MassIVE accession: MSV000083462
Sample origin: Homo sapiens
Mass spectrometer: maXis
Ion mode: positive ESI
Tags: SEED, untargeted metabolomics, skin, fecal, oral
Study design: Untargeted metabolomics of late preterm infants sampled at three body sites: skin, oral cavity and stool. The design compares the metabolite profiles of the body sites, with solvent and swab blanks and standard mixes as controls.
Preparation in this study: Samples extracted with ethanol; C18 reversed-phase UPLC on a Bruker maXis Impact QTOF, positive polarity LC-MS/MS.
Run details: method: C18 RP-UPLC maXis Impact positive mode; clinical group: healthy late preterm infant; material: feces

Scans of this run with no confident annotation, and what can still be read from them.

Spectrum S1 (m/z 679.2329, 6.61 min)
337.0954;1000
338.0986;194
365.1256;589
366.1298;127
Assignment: Formula candidates: C43H35O8+ (score 0.14, explains 100%).

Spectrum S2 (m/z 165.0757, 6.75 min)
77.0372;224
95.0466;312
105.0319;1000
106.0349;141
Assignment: Formula candidates: C7H9N4O+ (score 0.26, explains 71%).

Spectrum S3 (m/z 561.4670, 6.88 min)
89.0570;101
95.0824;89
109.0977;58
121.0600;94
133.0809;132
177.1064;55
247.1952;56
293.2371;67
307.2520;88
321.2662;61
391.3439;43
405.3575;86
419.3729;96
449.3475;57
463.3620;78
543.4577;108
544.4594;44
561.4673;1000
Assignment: Losses from the precursor: H2O to 543.4577.

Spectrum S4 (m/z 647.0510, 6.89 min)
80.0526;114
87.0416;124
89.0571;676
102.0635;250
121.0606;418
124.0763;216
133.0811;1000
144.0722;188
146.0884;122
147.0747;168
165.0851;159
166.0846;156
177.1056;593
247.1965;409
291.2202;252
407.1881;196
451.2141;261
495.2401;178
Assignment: Unassigned.

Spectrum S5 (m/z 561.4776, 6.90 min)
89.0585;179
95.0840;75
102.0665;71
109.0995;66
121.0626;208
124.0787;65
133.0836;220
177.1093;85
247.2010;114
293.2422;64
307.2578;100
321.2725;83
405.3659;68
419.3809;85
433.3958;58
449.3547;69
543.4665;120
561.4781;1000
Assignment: Losses from the precursor: H2O to 543.4665. Small ions: 89.0585 C4H9O2+. Often a marker: 89.0585 (polyethylene glycol unit); isomers are possible.

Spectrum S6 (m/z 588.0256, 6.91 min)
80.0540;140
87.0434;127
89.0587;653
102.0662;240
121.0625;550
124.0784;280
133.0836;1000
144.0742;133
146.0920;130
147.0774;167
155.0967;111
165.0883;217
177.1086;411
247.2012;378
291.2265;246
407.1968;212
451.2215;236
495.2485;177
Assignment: Small ions: 124.0784 C7H10NO+, 89.0587 C4H9O2+, 87.0434 C4H7O2+. Often a marker: 89.0587 (polyethylene glycol unit); isomers are possible.

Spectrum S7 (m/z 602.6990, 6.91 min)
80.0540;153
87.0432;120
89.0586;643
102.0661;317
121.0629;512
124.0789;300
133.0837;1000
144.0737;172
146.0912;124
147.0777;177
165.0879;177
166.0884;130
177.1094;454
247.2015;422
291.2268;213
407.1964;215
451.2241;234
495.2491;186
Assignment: Small ions: 89.0586 C4H9O2+, 87.0432 C4H7O2+. Often a marker: 89.0586 (polyethylene glycol unit); isomers are possible.

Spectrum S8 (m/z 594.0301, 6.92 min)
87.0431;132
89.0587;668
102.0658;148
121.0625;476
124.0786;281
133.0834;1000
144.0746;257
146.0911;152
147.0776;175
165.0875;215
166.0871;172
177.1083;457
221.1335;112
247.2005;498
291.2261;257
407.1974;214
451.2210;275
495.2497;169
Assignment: Small ions: 89.0587 C4H9O2+, 87.0431 C4H7O2+. Often a marker: 89.0587 (polyethylene glycol unit); isomers are possible.
